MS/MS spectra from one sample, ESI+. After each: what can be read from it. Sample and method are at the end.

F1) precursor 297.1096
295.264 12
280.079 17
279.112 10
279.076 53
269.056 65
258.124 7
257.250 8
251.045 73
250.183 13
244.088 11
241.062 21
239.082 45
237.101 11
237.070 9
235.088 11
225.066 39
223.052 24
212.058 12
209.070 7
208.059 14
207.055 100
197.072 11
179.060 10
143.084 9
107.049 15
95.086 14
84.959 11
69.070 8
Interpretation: Likely metal adduct ion. Confidence 0.51. It comes off at 921 s.

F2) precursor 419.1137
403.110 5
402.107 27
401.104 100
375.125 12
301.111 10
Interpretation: Formula candidates: C18H25Cl2N2O5+ 0.14. Neutral losses: H2O to 401.104, CO2 to 375.125. It comes off at 918 s.

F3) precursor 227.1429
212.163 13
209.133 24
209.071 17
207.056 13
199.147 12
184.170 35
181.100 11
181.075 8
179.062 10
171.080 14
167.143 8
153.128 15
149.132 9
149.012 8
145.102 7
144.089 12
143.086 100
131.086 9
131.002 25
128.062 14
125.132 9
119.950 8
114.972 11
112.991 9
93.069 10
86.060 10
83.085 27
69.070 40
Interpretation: Best ion formula, uncertain: C16H19O+. Confidence 0.87. It comes off at 905 s.
Peaks:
69.070: C5H9+
83.085: C6H11+
93.069: C7H9+
128.062: C10H8+•
131.086: C10H11+
143.086: C11H11+
145.102: C11H13+
171.080: C12H11O+
209.133: C16H17+

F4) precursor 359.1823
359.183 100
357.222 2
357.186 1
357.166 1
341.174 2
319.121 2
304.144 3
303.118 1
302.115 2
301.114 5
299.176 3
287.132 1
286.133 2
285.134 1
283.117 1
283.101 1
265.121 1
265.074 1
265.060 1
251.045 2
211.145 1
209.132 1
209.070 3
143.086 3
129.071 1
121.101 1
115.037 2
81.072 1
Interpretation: Neutral losses: H2O to 341.174. Low-mass fragments fit 143.086 C11H11+, 129.071 C10H9+, 121.101 C9H13+. It comes off at 905 s.

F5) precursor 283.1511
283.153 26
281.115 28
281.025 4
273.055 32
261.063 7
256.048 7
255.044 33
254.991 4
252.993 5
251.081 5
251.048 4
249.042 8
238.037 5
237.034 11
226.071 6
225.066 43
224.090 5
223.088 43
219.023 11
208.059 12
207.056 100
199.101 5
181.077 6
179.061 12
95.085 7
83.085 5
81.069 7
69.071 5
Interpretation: Low-mass fragments fit 95.085 C7H11+, 83.085 C6H11+. It comes off at 952 s.

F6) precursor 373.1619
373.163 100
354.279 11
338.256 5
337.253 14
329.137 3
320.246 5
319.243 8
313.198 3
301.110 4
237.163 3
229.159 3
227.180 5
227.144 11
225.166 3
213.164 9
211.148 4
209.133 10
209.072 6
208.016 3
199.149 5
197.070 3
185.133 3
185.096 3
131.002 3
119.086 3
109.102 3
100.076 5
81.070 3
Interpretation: Best ion formula, uncertain: C19H26NaO6+. It comes off at 897 s.

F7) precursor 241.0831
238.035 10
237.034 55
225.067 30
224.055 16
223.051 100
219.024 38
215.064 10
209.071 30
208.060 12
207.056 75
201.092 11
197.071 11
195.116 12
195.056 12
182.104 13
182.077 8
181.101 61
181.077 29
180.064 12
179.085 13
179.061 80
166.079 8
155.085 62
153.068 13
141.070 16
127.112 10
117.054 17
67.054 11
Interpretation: Likely calcium adduct ion: CaC7H18N2O3Na+. Confidence 0.54. It comes off at 957 s.

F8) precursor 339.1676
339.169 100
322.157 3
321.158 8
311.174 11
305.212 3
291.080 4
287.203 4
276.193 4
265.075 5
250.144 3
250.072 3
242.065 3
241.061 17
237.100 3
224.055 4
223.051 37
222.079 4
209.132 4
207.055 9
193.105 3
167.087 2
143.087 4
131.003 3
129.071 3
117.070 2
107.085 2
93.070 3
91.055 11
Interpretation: Best ion formula, uncertain: C18H24N2NaO3+. It comes off at 906 s.

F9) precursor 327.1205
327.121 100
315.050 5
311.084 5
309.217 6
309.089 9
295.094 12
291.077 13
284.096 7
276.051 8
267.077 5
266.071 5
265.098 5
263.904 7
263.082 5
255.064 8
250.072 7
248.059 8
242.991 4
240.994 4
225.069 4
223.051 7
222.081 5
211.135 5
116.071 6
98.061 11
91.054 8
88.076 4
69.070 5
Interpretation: Neutral losses: CH4O to 295.094. Low-mass fragments fit 116.071 C5H10NO2+, 98.061 C5H8NO+, 91.054 C7H7+, 88.076 C4H10NO+, 69.070 C5H9+. Commonly read as 91.054 (benzyl or tropylium), though other structures fit. It comes off at 896 s.

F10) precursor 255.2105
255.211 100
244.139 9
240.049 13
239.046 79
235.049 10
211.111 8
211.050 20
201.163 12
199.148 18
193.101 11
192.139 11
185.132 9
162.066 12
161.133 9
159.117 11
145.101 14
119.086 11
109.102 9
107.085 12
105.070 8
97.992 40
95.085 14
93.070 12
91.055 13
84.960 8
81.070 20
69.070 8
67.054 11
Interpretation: Best ion formula, uncertain: C19H27+. A better scan would help confirm this. It comes off at 931 s.

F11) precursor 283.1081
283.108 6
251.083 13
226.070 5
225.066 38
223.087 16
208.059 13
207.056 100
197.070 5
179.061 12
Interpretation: Formula candidates: C16H15N2O3+ 0.48. Neutral losses: CH4O to 251.083, C2H4O2 to 223.087. It comes off at 897 s.

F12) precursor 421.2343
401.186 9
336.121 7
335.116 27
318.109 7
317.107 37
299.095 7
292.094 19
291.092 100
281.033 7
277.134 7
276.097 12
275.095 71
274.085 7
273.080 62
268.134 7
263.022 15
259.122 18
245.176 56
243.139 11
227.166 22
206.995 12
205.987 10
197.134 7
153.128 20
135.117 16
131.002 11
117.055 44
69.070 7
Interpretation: Low-mass fragments fit 153.128 C10H17O+, 135.117 C10H15+, 117.055 C5H9O3+, 69.070 C5H9+. It comes off at 884 s.

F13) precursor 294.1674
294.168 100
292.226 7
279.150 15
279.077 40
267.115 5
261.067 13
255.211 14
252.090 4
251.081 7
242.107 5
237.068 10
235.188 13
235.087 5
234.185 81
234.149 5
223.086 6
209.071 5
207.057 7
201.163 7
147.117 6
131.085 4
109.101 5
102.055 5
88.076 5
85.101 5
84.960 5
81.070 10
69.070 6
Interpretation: Low-mass fragments fit 109.101 C8H13+, 102.055 C4H8NO2+, 88.076 C4H10NO+, 85.101 C6H13+, 81.070 C6H9+, 69.070 C5H9+. It comes off at 933 s.

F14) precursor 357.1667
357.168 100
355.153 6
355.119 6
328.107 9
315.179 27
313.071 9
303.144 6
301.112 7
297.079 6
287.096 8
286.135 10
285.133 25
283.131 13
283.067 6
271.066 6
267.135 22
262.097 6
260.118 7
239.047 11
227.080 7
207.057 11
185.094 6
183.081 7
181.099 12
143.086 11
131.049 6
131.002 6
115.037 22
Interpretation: Low-mass fragments fit 143.086 C11H11+. It comes off at 924 s.

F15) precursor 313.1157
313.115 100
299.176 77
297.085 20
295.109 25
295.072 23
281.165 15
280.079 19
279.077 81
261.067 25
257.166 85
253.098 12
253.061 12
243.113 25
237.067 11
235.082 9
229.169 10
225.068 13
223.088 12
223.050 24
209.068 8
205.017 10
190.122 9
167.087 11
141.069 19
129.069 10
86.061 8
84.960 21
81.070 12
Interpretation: Low-mass fragments fit 86.061 C4H8NO+, 81.070 C6H9+. It comes off at 913 s.

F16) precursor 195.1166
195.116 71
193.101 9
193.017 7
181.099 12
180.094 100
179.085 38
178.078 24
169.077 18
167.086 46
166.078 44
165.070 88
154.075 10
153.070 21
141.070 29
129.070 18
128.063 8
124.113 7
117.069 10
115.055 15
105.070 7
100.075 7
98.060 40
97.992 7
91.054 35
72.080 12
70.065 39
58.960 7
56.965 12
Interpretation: Neutral losses: C2H4 to 167.086, C3H6 to 153.070, C6H6 to 117.069. Low-mass fragments fit 141.070 C11H9+, 129.070 C10H9+, 115.055 C9H7+, 105.070 C8H9+, 91.054 C7H7+, 72.080 C4H10N+. Commonly read as 91.054 (benzyl or tropylium), though other structures fit. It comes off at 913 s.

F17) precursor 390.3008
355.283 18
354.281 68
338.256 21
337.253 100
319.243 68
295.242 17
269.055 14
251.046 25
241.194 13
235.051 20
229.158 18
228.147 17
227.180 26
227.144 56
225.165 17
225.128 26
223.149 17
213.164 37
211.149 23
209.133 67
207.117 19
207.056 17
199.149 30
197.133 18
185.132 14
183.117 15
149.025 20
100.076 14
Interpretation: Best ion formula, uncertain: C24H40NO3+. Confidence 0.68. It comes off at 896 s.
Chance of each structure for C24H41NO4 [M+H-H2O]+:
0.47 CC(CCC(N)=O)C1CCC2C3C(O)CC4CC(O)CCC4(C)C3CC(O)C12C
0.53 other
Peaks:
100.076: C5H10NO+
149.025: C8H5O3+
183.117: C14H15+
185.132: C14H17+
197.133: C15H17+
199.149: C15H19+
207.117: C16H15+
209.133: C16H17+
211.149: C16H19+
213.164: C16H21+
227.180: C17H23+
295.242: C22H31+
319.243: C24H31+
337.253: C24H33O+
354.281: C24H36NO+

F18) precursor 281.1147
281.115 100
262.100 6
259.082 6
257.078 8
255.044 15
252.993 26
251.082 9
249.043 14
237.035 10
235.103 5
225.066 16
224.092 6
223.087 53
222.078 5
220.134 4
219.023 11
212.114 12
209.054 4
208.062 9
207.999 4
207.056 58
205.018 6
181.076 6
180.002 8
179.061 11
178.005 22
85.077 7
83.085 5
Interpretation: Low-mass fragments fit 85.077 C4H9N2+. It comes off at 955 s.

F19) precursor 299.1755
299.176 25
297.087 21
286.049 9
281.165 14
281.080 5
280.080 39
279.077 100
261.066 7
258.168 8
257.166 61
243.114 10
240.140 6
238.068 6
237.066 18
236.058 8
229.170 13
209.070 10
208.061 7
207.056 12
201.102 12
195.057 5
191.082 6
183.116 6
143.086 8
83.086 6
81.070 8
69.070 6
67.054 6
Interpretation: Neutral losses: H2O to 281.165, C2H2O to 257.166. Low-mass fragments fit 143.086 C11H11+, 83.086 C6H11+, 81.070 C6H9+, 69.070 C5H9+, 67.054 C5H7+. It comes off at 907 s.

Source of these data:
Species: Pseudomonas aurantiaca
Mass spectrometer: maXis
Preparation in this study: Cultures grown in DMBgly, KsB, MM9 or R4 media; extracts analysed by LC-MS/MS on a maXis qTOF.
Strain: PB-St2
Medium: KsB
Dataset: Dataset Creation from GNPS Molcular Networking - Pseudomonas, streptomycetes, and Nocardia spp.
MassIVE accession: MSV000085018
